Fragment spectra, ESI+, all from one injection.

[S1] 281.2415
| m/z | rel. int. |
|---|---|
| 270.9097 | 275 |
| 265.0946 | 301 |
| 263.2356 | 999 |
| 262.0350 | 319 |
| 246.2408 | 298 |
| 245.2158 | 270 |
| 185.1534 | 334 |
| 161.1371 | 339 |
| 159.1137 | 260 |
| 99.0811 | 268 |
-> No annotation. tR 364 s.

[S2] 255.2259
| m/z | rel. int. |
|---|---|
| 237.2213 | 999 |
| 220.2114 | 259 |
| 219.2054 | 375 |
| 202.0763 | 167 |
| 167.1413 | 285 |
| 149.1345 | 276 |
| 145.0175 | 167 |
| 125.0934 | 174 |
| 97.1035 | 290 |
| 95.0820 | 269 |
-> Precursor loses 2 H2O to 219.2054. tR 364 s.

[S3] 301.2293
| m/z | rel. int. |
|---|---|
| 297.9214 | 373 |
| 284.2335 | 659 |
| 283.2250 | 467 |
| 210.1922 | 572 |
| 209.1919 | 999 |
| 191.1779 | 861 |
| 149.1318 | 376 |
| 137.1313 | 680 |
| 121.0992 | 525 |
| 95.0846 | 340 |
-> Candidate ion formulas, none certain: C19H29N2O+ 0.12. tR 366 s.

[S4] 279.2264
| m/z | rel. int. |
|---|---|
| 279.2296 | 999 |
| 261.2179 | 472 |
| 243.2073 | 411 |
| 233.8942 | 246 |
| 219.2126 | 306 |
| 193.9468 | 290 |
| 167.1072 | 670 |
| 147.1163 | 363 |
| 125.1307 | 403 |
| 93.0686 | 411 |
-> Candidate ion formulas, none certain: C13H31N2O4+ 0.13. Precursor loses H2O to 261.2179, 2 H2O to 243.2073. Fragments with one fitting formula: 125.1307 C9H17+. tR 369 s.

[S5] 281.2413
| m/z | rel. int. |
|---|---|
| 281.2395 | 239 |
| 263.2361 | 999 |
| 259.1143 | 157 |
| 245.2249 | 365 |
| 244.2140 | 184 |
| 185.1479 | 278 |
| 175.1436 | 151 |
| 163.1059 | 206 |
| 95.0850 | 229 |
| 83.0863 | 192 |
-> No confident match or formula. tR 370 s.

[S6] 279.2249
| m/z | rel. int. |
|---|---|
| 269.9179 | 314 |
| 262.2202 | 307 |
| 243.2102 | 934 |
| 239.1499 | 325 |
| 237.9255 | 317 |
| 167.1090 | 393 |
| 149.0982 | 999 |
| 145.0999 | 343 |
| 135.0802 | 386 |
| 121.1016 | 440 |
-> No annotation. tR 383 s.

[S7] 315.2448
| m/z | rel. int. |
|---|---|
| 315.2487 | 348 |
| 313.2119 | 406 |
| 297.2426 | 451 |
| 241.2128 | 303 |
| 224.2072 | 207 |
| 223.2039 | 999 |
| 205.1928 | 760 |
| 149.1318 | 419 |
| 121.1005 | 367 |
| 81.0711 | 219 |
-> Fragments with one fitting formula: 81.0711 C6H9+. tR 385 s.

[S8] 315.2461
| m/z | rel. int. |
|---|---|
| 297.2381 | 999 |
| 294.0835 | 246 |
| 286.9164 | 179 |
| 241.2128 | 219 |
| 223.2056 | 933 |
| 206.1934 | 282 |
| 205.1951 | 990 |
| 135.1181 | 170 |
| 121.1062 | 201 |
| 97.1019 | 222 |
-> Precursor loses H2O to 297.2381. Fragments with one fitting formula: 135.1181 C10H15+, 97.1019 C7H13+. tR 386 s.

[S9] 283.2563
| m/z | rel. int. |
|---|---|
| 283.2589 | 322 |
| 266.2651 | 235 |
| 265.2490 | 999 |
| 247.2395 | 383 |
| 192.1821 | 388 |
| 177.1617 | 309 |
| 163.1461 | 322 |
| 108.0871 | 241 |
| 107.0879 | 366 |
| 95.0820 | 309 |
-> Not annotated. tR 388 s.

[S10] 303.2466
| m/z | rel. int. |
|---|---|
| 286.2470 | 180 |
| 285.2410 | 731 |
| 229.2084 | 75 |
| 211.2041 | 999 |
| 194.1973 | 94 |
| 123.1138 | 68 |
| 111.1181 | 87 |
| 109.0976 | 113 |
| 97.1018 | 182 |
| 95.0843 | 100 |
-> Fragments with one fitting formula: 111.1181 C8H15+, 97.1018 C7H13+. tR 390 s.

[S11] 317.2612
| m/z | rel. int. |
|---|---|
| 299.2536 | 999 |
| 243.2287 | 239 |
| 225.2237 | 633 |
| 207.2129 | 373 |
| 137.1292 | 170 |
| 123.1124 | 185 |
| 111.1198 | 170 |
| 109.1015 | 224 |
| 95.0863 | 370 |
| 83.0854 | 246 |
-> Fragments with one fitting formula: 95.0863 C7H11+, 83.0854 C6H11+. tR 405 s.

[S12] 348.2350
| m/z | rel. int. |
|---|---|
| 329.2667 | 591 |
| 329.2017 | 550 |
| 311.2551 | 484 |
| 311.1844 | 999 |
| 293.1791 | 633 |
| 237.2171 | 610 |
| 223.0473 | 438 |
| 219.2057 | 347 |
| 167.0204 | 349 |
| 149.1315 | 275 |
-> Tentative composition C17H34NO6+. The call may need more than this one scan. Much of the strong signal is not assigned to this ion. tR 406 s.

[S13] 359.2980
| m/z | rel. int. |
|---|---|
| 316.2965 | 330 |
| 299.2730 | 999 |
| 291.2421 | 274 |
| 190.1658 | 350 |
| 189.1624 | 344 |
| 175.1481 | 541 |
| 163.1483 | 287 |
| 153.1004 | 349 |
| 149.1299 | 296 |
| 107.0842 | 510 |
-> Candidate ion formulas, none certain: C24H39O2+ 0.19. tR 407 s.

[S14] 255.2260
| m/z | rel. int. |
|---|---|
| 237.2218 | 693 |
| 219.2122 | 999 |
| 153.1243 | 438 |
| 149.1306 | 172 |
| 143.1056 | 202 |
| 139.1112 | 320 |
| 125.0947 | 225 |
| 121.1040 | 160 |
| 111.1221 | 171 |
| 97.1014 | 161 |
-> Not annotated. tR 428 s.

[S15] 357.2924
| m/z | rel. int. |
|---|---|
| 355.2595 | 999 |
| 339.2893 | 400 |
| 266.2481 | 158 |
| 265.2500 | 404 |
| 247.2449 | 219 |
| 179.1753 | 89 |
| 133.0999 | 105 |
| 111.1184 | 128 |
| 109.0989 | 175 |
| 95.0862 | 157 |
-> Fragments with one fitting formula: 111.1184 C8H15+, 95.0862 C7H11+. tR 436 s.

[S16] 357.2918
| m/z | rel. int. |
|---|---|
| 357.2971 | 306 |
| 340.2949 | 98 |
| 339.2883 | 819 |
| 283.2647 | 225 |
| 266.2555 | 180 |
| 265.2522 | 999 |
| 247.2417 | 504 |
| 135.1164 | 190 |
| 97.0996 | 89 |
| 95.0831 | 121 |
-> Fragments with one fitting formula: 97.0996 C7H13+. tR 441 s.

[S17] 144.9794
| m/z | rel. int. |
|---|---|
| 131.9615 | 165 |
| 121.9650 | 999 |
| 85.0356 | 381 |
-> Likely inorganic or metal-containing ion. This scan alone may not settle the call. (p = 0.76). tR 501 s.

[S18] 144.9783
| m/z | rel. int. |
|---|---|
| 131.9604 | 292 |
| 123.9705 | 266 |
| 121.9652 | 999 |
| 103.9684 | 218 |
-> Likely inorganic or metal-containing ion. This scan alone may not settle the call. (p = 0.75). tR 543 s.

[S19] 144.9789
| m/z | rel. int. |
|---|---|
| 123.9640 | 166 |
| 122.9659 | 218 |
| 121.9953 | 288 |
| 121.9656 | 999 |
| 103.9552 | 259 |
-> Likely inorganic or metal-containing ion. (p = 0.80). tR 548 s.

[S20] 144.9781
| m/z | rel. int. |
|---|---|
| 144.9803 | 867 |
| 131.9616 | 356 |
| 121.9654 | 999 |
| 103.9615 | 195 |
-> Likely inorganic or metal-containing ion. (p = 0.80). tR 551 s.

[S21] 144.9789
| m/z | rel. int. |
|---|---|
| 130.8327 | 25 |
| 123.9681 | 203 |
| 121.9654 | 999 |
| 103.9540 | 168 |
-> Likely inorganic or metal-containing ion. This scan alone may not settle the call. (p = 0.78). tR 552 s.

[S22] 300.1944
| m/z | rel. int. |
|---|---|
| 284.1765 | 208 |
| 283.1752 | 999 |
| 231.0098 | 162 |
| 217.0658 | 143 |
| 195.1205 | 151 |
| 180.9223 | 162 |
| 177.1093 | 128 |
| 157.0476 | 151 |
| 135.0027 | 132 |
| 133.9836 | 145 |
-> Tentative composition C19H26NO2+. This scan alone may not settle the call. Much of the strong signal is not assigned to this ion. tR 554 s.

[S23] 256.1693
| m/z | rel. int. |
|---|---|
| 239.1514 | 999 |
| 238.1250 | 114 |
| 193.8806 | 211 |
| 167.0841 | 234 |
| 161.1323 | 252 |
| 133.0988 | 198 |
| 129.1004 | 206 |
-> Tentative composition C17H22NO+. Much of the strong signal is not assigned to this ion. tR 556 s.

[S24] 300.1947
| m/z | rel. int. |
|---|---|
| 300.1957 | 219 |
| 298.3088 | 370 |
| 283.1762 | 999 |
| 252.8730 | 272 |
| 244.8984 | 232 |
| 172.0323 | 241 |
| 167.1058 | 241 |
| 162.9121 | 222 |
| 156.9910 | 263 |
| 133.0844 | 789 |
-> Tentative composition C19H26NO2+. This scan alone may not settle the call. Much of the strong signal is not assigned to this ion. tR 556 s.

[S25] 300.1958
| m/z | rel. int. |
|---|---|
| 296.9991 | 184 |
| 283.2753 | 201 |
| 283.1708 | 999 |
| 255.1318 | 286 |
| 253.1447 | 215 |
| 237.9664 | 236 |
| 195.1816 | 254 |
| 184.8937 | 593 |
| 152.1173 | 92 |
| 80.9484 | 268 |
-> C19H26NO2+; most likely C19H25NO2 as [M+H]+. No structure assigned. Much of the strong signal is not assigned to this ion. tR 558 s.

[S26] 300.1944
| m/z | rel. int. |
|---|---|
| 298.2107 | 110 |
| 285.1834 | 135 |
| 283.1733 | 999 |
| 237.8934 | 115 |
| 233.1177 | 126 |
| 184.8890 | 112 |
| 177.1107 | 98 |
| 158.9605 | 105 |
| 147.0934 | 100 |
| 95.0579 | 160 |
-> Tentative composition C19H26NO2+. This scan alone may not settle the call. Much of the strong signal is not assigned to this ion. tR 560 s.

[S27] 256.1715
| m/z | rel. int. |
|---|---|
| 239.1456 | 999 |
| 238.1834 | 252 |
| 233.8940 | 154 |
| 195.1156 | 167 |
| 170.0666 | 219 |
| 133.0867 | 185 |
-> Candidate ion formulas, none certain: C17H22NO+ 0.76. Top candidate: [M+H]+ of C17H21NO. Assuming C17H22NO+: fragment formulas: 239.1456 C17H19O+, 195.1156 C15H15+. Precursor loses NH3 to 239.1456. tR 562 s.

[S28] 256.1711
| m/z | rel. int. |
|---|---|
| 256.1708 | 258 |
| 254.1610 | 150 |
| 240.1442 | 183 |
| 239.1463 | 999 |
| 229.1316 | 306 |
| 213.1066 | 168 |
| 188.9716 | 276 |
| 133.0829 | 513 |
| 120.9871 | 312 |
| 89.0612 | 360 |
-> Precursor loses NH3 to 239.1463. tR 578 s.

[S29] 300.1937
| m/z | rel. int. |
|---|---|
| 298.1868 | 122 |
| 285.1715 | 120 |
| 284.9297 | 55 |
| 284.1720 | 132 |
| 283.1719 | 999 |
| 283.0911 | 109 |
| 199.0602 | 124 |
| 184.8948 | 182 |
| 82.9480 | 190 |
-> Tentative composition C19H26NO2+. This scan alone may not settle the call. (p = 0.68). tR 579 s.
Annotated peaks: 283.1719: C19H23O2+ loss of NH3

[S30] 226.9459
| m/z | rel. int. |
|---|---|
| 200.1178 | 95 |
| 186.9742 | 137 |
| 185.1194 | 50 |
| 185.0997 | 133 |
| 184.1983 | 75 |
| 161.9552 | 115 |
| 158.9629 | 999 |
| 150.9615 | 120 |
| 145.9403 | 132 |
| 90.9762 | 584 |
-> Likely inorganic or metal-containing ion. (p = 0.80). tR 580 s.

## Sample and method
Sample origin: Homo sapiens
Mass spectrometer: maXis
Extract: ethanol-water 1:1
Material: facial skin swab
Method: C18 reverse phase, ESI positive, maXis
Clinical group: healthy
Data set: Shiseido skin samples
Keywords: skin, beauty products
